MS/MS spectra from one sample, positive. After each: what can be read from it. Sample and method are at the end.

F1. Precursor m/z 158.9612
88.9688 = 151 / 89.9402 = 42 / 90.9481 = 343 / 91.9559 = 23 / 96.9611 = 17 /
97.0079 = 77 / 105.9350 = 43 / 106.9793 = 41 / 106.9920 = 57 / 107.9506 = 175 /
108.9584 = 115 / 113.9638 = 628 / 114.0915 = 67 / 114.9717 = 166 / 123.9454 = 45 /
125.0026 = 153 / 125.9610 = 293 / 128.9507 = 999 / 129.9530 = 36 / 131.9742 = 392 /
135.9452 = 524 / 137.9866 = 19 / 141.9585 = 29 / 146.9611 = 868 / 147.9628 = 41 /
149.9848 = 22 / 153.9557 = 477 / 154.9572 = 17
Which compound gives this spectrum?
Reads as inorganic or metal-containing ion. tR 12 s.

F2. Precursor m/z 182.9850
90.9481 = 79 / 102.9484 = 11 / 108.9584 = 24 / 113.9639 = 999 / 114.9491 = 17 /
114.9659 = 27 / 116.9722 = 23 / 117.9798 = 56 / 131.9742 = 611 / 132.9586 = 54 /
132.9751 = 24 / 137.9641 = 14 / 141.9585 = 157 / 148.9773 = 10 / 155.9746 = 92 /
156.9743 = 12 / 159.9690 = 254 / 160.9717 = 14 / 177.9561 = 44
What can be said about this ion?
Reads as inorganic or metal-containing ion. tR 13 s.

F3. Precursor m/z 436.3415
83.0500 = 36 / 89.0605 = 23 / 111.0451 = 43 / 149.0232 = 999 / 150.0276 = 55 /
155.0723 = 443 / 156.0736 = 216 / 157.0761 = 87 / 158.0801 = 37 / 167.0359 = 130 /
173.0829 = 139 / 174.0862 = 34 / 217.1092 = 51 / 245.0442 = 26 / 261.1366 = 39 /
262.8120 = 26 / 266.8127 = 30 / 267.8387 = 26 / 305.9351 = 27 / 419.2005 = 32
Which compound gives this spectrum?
Ion formula probably C26H46NO4+. This scan alone may not settle the call. tR 13 s.
Fragment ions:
- 149.0232 C8H5O3+
- 111.0451 C6H7O2+

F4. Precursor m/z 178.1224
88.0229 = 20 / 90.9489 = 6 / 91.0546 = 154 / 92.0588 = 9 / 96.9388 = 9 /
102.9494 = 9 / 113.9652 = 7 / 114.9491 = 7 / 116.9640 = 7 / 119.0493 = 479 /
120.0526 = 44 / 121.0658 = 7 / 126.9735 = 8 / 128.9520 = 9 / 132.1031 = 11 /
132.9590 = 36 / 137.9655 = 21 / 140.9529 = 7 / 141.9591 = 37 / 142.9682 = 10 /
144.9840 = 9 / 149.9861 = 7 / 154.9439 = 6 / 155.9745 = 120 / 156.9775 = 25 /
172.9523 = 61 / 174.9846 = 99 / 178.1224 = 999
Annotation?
Ion formula probably C11H16NO+. tR 13 s.
Fragment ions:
- 178.1224 C11H16NO+ precursor
- 119.0493 C8H7O+ (loss of C3H9N)
- 91.0546 C7H7+ (loss of C4H9NO)

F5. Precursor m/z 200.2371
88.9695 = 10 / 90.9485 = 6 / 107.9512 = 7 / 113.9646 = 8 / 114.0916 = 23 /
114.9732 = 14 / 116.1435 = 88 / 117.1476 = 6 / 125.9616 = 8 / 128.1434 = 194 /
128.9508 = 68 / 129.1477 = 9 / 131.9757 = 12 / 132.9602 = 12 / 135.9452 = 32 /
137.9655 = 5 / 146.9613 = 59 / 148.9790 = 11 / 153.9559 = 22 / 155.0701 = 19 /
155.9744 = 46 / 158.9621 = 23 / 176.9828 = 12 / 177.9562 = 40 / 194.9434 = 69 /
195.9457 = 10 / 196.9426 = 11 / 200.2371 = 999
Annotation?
Ion formula probably C13H30N+. This scan alone may not settle the call. tR 13 s.

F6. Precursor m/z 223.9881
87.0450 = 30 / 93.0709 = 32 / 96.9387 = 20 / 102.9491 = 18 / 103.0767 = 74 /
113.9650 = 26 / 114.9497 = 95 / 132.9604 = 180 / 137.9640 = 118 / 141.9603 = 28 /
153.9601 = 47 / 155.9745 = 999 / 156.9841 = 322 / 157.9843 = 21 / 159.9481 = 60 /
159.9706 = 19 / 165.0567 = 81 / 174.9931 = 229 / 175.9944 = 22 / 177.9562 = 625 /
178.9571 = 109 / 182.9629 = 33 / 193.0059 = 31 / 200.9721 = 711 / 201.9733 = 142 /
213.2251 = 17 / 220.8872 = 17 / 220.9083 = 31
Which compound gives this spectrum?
Reads as inorganic or metal-containing ion. tR 14 s.

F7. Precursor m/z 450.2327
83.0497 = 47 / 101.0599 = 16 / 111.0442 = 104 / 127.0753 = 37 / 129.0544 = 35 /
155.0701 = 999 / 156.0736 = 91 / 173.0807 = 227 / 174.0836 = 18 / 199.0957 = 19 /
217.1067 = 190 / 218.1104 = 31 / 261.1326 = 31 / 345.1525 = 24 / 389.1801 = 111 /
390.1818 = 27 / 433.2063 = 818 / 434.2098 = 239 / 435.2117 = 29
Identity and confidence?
Likely 1,4,7,14,17,20-hexaoxacyclohexacosane-8,13,21,26-tetrone, O=C1CCCCC(=O)OCCOCCOC(=O)CCCCC(=O)OCCOCCO1 (C20H32O10, [M+NH4]+). tR 14 s.
Chance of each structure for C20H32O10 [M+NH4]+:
- 0.74 1,4,7,14,17,20-hexaoxacyclohexacosane-8,13,21,26-tetrone, O=C1CCCCC(=O)OCCOCCOC(=O)CCCCC(=O)OCCOCCO1
- 0.26 not listed
Fragment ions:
- 433.2063 C20H33O10+ (loss of NH3)
- 389.1801 C18H29O9+ (loss of C2H7NO)
- 217.1067 C10H17O5+
- 111.0442 C6H7O2+
- 83.0497 C5H7O+

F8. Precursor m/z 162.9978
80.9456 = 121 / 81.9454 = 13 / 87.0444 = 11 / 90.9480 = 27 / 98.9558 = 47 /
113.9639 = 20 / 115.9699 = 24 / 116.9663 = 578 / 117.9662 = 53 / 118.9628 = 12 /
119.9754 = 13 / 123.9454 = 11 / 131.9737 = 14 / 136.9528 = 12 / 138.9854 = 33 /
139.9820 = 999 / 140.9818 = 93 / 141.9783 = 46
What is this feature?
Reads as inorganic or metal-containing ion. tR 15 s.

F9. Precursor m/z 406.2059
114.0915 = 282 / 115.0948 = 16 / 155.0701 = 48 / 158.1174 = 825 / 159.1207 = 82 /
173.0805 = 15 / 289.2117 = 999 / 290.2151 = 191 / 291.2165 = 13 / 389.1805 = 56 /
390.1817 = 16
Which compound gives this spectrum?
The ion is C18H32NO9+. This scan alone may not settle the call. Some main peaks are unassigned, so the spectrum may be mixed. tR 16 s.

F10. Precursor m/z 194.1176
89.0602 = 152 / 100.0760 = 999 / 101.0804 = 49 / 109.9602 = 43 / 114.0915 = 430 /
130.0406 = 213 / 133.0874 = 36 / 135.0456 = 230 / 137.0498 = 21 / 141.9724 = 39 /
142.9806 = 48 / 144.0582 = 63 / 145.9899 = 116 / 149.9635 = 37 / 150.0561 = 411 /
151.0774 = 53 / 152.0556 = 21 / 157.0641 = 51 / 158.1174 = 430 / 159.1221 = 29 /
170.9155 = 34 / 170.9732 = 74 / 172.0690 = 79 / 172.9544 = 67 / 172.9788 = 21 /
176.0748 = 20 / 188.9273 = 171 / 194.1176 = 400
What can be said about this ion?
C11H16NO2+; most likely C11H15NO2 as [M+H]+. No structure assigned. tR 16 s.
Fragment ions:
- 194.1176 C11H16NO2+ precursor
- 150.0561 C8H8NO2+ (loss of C3H8)
- 135.0456 C8H7O2+ (loss of C3H9N)
- 130.0406 C9H6O+•
- 114.0915 C6H12NO+ (loss of C5H4O)
- 100.0760 C5H10NO+ (loss of C6H6O)

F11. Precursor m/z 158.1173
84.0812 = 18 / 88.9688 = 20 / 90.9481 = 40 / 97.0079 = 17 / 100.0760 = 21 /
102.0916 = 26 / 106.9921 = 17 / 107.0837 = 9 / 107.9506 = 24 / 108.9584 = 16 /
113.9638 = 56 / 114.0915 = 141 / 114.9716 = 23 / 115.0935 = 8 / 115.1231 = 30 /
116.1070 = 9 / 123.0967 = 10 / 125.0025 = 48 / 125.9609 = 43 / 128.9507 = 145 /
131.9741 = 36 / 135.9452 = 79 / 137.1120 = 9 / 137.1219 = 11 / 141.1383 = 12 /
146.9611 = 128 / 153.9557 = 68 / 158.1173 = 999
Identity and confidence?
The ion is C8H16NO2+. This scan alone may not settle the call. tR 17 s.

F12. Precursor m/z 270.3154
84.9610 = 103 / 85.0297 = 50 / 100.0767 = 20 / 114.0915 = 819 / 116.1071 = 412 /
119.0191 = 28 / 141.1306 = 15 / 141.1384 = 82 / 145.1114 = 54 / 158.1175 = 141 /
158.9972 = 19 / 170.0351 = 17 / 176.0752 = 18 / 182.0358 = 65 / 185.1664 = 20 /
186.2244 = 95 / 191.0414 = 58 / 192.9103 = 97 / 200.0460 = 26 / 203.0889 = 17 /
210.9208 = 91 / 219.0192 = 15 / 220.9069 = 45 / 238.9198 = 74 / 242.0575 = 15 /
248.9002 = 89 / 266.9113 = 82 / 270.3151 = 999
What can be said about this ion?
Ion formula probably C18H40N+. This scan alone may not settle the call. Some main peaks are unassigned, so the spectrum may be mixed. tR 17 s.

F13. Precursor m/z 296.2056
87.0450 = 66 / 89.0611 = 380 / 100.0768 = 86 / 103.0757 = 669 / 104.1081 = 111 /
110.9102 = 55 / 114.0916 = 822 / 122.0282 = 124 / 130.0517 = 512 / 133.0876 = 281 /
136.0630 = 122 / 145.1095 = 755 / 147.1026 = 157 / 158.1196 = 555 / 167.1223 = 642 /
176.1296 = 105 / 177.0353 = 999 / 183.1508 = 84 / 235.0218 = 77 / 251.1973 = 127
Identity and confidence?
Low-mass fragments fit 147.1026 C7H15O3+, 104.1081 C5H14NO+, 100.0768 C5H10NO+, 89.0611 C4H9O2+, 87.0450 C4H7O2+. Possible markers: 89.0611 (polyethylene glycol unit). tR 17 s.

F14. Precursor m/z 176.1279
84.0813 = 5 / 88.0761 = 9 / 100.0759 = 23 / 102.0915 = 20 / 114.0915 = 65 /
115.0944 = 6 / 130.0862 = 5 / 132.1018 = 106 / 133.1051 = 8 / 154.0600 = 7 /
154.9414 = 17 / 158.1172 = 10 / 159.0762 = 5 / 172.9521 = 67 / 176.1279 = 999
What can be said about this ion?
C8H18NO3+; most likely C8H17NO3 as [M+H]+. No structure assigned. tR 17 s.
Chance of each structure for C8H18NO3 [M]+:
- 0.10 2-[4-(2-hydroxyethyl)morpholin-4-ium-4-yl]ethanol, OCC[N+]1(CCO)CCOCC1
- 0.90 not listed
Fragment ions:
- 176.1279 C8H18NO3+ precursor
- 158.1172 C8H16NO2+ (loss of H2O)
- 132.1018 C6H14NO2+ (loss of C2H4O)
- 130.0862 C6H12NO2+ (loss of C2H6O)
- 114.0915 C6H12NO+ (loss of C2H6O2)
- 102.0915 C5H12NO+ (loss of C3H6O2)
- 100.0759 C5H10NO+ (loss of C3H8O2)
- 88.0761 C4H10NO+ (loss of C4H8O2)
- 84.0813 C5H10N+ (loss of C3H8O3)

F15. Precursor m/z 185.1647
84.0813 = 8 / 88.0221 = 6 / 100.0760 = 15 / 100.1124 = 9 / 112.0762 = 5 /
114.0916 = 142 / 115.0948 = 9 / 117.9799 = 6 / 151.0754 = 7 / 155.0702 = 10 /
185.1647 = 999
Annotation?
Ion formula probably C10H21N2O+. tR 18 s.
Fragment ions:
- 185.1647 C10H21N2O+ precursor
- 114.0916 C6H12NO+ (loss of C4H9N)
- 100.1124 C6H14N+ (loss of C4H7NO)
- 100.0760 C5H10NO+ (loss of C5H11N)
- 84.0813 C5H10N+

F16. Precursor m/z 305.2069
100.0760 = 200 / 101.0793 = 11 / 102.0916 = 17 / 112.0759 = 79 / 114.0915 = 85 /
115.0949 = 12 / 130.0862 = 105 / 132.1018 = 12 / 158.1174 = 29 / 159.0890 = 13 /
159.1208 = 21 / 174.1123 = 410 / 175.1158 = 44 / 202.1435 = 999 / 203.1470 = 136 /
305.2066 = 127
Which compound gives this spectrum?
Formula candidates: C14H29N2O5+ (79% of fragment height). The first would be C14H28N2O5 as [M+H]+. Assuming C14H29N2O5+: main product ions: 202.1435 C10H20NO3+, 174.1123 C8H16NO3+, 130.0862 C6H12NO2+, 114.0915 C6H12NO+, 112.0759 C6H10NO+, 100.0760 C5H10NO+. tR 19 s.

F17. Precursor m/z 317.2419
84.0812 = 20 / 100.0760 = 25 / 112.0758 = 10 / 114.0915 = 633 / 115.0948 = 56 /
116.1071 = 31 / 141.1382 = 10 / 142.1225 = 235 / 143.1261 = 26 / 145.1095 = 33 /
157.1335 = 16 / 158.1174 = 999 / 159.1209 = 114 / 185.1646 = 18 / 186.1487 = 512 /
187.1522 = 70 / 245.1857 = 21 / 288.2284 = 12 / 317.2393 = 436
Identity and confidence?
Formula candidates: C16H33N2O4+ (81% of fragment height). tR 20 s.

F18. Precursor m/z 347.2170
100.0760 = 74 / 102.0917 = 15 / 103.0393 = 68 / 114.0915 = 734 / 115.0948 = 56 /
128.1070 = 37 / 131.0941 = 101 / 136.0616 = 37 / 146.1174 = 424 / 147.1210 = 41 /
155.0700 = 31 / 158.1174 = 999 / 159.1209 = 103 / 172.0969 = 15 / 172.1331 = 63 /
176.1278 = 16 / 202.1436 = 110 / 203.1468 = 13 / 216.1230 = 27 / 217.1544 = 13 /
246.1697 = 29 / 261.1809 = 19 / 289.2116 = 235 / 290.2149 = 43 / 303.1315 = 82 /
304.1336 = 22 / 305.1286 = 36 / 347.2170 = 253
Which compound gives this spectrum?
Formula candidates: C16H31N2O6+ (79% of fragment height). Low-mass fragments fit 103.0393 C4H7O3+. tR 20 s.

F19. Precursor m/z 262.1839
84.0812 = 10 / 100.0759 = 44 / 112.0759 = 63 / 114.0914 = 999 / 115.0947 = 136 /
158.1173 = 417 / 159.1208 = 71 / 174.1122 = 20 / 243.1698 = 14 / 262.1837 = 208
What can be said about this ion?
Ion formula probably C12H25N2O4+. What was isolated is the M+1 isotope of that ion. tR 22 s.

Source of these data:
Organism: Homo sapiens
Instrument: Q Exactive
Study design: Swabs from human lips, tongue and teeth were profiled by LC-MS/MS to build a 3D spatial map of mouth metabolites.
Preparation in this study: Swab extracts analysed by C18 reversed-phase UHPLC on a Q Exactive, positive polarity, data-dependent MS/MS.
Material: mouth swab
Method: C18 RP-UHPLC, Q Exactive, positive mode
Project: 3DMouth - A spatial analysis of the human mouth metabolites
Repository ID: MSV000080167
